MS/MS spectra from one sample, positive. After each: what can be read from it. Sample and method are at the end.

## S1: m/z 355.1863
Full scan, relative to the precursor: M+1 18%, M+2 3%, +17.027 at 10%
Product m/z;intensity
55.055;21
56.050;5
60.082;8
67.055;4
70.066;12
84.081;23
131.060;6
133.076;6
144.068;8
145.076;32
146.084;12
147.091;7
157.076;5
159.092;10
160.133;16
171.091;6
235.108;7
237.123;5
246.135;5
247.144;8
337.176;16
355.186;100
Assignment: Fragments with one fitting formula: 159.092 C10H11N2+, 84.081 C5H10N+, 67.055 C5H7+. Often a marker: 159.092 (tryptophan immonium), 84.081 (lysine or pipecolate immonium); isomers are possible. Retention time: 2.8 min. Energy setting: 60.

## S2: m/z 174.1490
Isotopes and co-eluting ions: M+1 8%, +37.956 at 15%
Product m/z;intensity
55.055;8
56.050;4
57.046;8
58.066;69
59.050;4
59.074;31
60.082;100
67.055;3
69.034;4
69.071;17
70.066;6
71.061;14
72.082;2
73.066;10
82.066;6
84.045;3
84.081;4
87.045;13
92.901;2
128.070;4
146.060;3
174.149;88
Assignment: Ion C9H20NO2+, likely [M+H]+ of C9H19NO2; structure open. Class: Carboxylic acids and derivatives. Retention time: 2.9 min. Energy setting: 60.
Peak assignments: m/z 55.055 C4H7+ | m/z 58.066 C3H8N+ | m/z 60.082 C3H10N+ | m/z 69.034 C4H5O+ | m/z 69.071 C5H9+ | m/z 70.066 C4H8N+ | m/z 73.066 C4H9O+ | m/z 82.066 C5H8N+ (loss of C4H12O2) | m/z 84.081 C5H10N+ (loss of C4H10O2) | m/z 87.045 C4H7O2+ (loss of C5H13N) | m/z 174.149 precursor
Possible structures for C9H19NO2 [M+H]+ (probability): 0.17 3-methyl-2-(trimethylammonio)pentanoate, CCC(C)C(C(=O)[O-])[N+](C)(C)C | 0.11 [(1S)-1-carboxy-3-methylbutyl]-trimethylazanium, CC(C)CC(C(=O)[O-])[N+](C)(C)C | 0.72 other

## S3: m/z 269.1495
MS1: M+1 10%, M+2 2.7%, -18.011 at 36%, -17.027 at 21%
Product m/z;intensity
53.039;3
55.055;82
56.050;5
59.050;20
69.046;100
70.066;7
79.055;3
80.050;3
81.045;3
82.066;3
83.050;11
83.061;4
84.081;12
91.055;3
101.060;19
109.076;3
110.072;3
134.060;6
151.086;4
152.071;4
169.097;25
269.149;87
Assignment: Best ion formula, uncertain: C13H21N2O4+. The call may need more than this one scan. Retention time: 2.9 min. Energy setting: 60.
Peak assignments: m/z 55.055 C4H7+ | m/z 56.050 C3H6N+ | m/z 59.050 C3H7O+ | m/z 69.046 C3H5N2+ | m/z 70.066 C4H8N+ | m/z 83.050 C5H7O+ | m/z 84.081 C5H10N+ | m/z 101.060 C5H9O2+ | m/z 134.060 C8H8NO+ | m/z 152.071 C8H10NO2+ | m/z 169.097 C8H13N2O2+ | m/z 269.149 precursor

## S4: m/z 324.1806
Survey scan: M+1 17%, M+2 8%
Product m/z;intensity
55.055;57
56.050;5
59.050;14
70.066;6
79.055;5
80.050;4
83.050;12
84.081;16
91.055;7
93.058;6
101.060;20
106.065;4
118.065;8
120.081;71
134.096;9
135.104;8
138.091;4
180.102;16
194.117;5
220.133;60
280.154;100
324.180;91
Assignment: The ion is C17H26NO5+. Retention time: 2.9 min. Energy setting: 60.
Peak assignments: m/z 55.055 C4H7+ | m/z 56.050 C3H6N+ | m/z 59.050 C3H7O+ | m/z 70.066 C4H8N+ | m/z 79.055 C6H7+ | m/z 80.050 C5H6N+ | m/z 83.050 C5H7O+ | m/z 84.081 C5H10N+ | m/z 91.055 C7H7+ | m/z 101.060 C5H9O2+ | m/z 118.065 C8H8N+ | m/z 120.081 C8H10N+ | m/z 134.096 C9H12N+ | m/z 138.091 C8H12NO+ | m/z 180.102 C10H14NO2+ | m/z 324.180 precursor

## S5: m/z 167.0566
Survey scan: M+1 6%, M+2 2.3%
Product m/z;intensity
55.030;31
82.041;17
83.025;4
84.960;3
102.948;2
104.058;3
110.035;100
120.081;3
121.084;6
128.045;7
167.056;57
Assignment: Tentatively 1-Methylxanthine, Cn1c(=O)[nH]c2nc[nH]c2c1=O (C6H6N4O2, [M+H]+). Class: Imidazopyrimidines. Retention time: 2.9 min. Energy setting: 60.
Peak assignments: m/z 55.030 C2H3N2+ | m/z 82.041 C3H4N3+ (loss of C3H3NO2) | m/z 83.025 C3H3N2O+ (loss of C3H4N2O) | m/z 110.035 C4H4N3O+ (loss of C2H3NO) | m/z 128.045 C4H6N3O2+ (loss of C2HN) | m/z 167.056 precursor
Possible structures for C6H6N4O2 [M+H]+ (probability): 0.67 1-Methylxanthine, Cn1c(=O)[nH]c2nc[nH]c2c1=O | 0.33 other

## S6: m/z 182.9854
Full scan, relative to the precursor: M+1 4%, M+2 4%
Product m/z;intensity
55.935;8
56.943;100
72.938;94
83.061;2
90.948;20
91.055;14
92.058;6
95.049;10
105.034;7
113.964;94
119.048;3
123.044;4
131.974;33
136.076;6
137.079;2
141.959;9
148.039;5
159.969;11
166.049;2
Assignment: Likely inorganic or metal-containing ion. Retention time: 2.9 min. Energy setting: 60.

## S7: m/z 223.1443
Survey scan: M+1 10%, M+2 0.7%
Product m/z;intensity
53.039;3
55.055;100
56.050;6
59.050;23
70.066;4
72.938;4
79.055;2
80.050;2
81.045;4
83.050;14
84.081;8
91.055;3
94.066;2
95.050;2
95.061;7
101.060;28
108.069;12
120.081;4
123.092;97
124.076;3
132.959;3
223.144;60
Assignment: Best ion formula, uncertain: C12H19N2O2+. Retention time: 2.9 min. Energy setting: 60.
Peak assignments: m/z 55.055 C4H7+ | m/z 56.050 C3H6N+ | m/z 59.050 C3H7O+ | m/z 70.066 C4H8N+ | m/z 83.050 C5H7O+ | m/z 84.081 C5H10N+ | m/z 95.061 C5H7N2+ | m/z 101.060 C5H9O2+ | m/z 108.069 C6H8N2+• | m/z 120.081 C8H10N+ | m/z 123.092 C7H11N2+ | m/z 223.144 precursor

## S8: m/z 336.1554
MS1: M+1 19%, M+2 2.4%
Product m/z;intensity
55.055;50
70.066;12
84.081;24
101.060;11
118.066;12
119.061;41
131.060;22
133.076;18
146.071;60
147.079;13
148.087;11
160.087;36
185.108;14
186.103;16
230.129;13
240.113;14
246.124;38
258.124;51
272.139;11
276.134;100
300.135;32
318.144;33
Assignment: Mass differences fit 2 H2O to 300.135, C8H13NO5 to 133.076. Fragments with one fitting formula: 160.087 C9H10N3+, 131.060 C8H7N2+, 119.061 C7H7N2+, 118.066 C8H8N+, 101.060 C5H9O2+, 84.081 C5H10N+, 70.066 C4H8N+. Often a marker: 84.081 (lysine or pipecolate immonium); isomers are possible. Retention time: 3.0 min. Energy setting: 60.

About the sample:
Species: Rattus norvegicus
Mass spectrometer: Thermo Q Exactive Orbitrap
Material: feces
Dose: 0.315 g/kg body weight
Treatment: Rhododendron molle extract
Health: CCl4-induced liver fibrosis
Time: 2 weeks
Run details: chromatography: Reversed phase; ACQUITY UPLC HSS T3 (100 x 2.1mm, 1.8um)
Dataset: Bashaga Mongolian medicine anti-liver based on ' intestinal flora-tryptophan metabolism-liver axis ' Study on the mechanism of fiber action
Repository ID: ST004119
